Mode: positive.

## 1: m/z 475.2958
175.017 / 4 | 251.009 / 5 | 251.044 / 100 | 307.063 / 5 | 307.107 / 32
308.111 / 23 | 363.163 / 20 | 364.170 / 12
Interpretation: Ion formula C28H44O4P+; adduct and structure open. This scan alone may not settle the call. Some main peaks are unassigned, so the spectrum may be mixed. Observed at 10.2 min.

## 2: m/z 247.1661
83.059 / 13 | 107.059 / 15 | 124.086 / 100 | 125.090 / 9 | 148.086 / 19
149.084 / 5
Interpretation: Peaks explained: 148.086 C8H10N3+, 124.086 C6H10N3+, 83.059 C4H7N2+. Best ion formula, uncertain: C12H19N6+. Observed at 13.3 min.

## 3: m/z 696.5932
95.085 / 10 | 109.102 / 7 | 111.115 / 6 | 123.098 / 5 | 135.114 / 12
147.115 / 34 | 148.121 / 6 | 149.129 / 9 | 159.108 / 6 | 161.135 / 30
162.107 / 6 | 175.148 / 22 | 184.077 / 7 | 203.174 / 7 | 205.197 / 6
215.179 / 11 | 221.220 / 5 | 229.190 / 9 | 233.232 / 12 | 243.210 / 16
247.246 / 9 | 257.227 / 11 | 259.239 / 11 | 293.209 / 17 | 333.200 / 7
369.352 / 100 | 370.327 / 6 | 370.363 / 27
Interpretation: Peaks explained: 369.352 C27H45+, 293.209 C18H29O3+, 257.227 C19H29+, 243.210 C18H27+, 175.148 C13H19+, 147.115 C11H15+. Ion C45H78NO4+, likely [M+NH4]+ of C45H74O4; structure open. Class: Steroids and steroid derivatives. Observed at 9.9 min.

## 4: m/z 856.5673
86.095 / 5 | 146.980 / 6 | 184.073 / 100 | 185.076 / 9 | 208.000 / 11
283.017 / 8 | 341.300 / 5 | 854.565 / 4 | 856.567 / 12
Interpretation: Best ion formula, uncertain: C46H83NO11P+. Observed at 13.3 min.

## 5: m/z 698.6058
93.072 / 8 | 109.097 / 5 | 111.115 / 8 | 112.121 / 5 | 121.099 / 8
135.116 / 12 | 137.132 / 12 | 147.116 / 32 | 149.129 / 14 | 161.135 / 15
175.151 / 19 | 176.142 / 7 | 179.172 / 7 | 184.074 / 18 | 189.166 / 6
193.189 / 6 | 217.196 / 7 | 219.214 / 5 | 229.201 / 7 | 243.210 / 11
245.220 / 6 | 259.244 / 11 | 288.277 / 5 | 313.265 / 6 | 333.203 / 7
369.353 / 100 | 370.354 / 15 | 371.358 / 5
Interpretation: Peaks explained: 369.353 C27H45+, 147.116 C11H15+, 137.132 C10H17+, 135.116 C10H15+. Ion C45H80NO4+, likely [M+NH4]+ of C45H76O4; structure open. Class: Steroids and steroid derivatives. Observed at 10.5 min.

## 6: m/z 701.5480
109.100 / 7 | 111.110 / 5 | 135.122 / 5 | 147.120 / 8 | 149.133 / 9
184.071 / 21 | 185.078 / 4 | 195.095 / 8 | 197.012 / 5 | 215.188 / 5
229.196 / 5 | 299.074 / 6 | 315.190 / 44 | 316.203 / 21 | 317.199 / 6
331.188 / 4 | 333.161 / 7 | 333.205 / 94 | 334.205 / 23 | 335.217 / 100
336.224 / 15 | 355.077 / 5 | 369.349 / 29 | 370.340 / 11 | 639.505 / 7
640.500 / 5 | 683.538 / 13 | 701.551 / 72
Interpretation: Ion C45H74NaO4+, likely [M+Na]+ of C45H74O4; structure open. This scan alone may not settle the call. Observed at 12.2 min.

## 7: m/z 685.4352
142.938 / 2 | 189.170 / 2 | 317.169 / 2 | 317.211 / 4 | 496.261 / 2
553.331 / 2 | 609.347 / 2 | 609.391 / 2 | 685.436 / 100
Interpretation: Best ion formula, uncertain: C42H63NaO4P+. This ion alone may not settle the call. Observed at 11.8 min.

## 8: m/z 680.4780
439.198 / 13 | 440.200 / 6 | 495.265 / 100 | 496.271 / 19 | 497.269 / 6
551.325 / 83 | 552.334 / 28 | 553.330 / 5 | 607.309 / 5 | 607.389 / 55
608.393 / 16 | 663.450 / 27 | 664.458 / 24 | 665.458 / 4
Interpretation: Assigned ions: 551.325 C34H48O4P+, 495.265 C30H40O4P+. Likely Tris(2,4-di-tert-butylphenyl)phosphate, CC(C)(C)c1ccc(OP(=O)(Oc2ccc(C(C)(C)C)cc2C(C)(C)C)Oc2ccc(C(C)(C)C)cc2C(C)(C)C)c(C(C)(C)C)c1 (C42H63O4P, [M+NH4]+). Class: Organic phosphoric acids and derivatives. Observed at 11.8 min.
Candidates for C42H63O4P [M+NH4]+, with the chance of each: Tris(2,4-di-tert-butylphenyl)phosphate, CC(C)(C)c1ccc(OP(=O)(Oc2ccc(C(C)(C)C)cc2C(C)(C)C)Oc2ccc(C(C)(C)C)cc2C(C)(C)C)c(C(C)(C)C)c1 80%; something else 20%

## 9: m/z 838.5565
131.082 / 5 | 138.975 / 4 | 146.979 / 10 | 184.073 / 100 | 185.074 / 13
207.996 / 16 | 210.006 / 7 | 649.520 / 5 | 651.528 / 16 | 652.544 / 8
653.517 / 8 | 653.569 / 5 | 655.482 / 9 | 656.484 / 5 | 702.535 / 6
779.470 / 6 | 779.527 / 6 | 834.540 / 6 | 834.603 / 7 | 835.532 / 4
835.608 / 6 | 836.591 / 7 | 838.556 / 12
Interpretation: Fragment formulas: 779.527 C44H76O9P+, 653.569 C40H77O6+. Tentatively CCCCCC(=O)C=CC=CCCCCCCCC(=O)OC(COC(=O)CCCCCCCCCCc1oc(CCC)c(C)c1C)COP(=O)([O-])OCC[N+](C)(C)C or a related isomer (C46H80NO10P, [M+H]+). Class: Glycerophospholipids. Observed at 13.2 min.

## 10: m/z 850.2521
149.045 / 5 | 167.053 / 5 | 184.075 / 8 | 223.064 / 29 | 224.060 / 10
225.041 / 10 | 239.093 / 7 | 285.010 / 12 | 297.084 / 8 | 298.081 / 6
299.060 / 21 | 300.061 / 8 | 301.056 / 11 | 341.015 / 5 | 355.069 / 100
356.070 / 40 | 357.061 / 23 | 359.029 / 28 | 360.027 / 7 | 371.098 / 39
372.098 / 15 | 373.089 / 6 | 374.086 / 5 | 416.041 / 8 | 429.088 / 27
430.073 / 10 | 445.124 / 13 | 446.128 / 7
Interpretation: Reads as siloxane background ion. Observed at 10.8 min.

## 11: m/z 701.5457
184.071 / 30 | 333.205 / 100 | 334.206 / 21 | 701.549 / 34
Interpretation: Ion C45H74NaO4+, likely [M+Na]+ of C45H74O4; structure open. Class: Steroids and steroid derivatives. Observed at 11.3 min.

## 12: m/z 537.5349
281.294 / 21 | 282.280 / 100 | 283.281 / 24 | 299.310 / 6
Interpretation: Tentatively N-[2-(hexadecanoylamino)ethyl]hexadecanamide, CCCCCCCCCCCCCCCC(=O)NCCNC(=O)CCCCCCCCCCCCCCC or a related isomer (C34H68N2O2, [M+H]+). Class: Fatty Acyls. This scan alone may not settle the call. Observed at 10.2 min.
Candidates for C34H68N2O2 [M+H]+, with the chance of each: N-[2-(hexadecanoylamino)ethyl]hexadecanamide, CCCCCCCCCCCCCCCC(=O)NCCNC(=O)CCCCCCCCCCCCCCC 67%; something else 33%

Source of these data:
Source: Mus musculus
Acquired on: maXis
Study design: Blood samples from antibiotic-treated mice were profiled by mass spectrometry.
Material: blood
Method: maXis qTOF
Dataset: Antibiotic Mice blood 2.11.19
Tags: antibiotics
